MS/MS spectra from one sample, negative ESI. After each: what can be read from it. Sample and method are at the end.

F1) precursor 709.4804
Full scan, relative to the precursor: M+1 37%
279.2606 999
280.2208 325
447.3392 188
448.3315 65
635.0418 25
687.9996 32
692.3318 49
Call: Ion formula probably C40H70O8P-. This scan alone may not settle the call. Some main peaks are unassigned, so the spectrum may be mixed. tR 92.9 min. Energy setting: 35.

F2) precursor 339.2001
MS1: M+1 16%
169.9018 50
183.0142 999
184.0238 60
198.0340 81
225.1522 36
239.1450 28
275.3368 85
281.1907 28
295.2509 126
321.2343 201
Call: Ion formula probably C19H31O3S-. Some main peaks are unassigned, so the spectrum may be mixed. tR 93.1 min. Energy setting: 35.

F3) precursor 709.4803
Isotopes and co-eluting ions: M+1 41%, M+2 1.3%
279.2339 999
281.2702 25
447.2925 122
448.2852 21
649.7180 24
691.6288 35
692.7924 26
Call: Tentatively CCCCCC=CCC=CCCCCCCCC(=O)OCC(COP(=O)(O)OC)OC(=O)CCCCCCCC=CCC=CCCCCC or a related isomer (C40H71O8P, [M-H]-). tR 93.2 min. Energy setting: 35.
Peak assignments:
- 279.2339 = C18H31O2-

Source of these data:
MS platform: LTQ-FT (Thermo Fisher Scientific)
This injection: a blank or control run
Study: LC-MS analysis of parsley
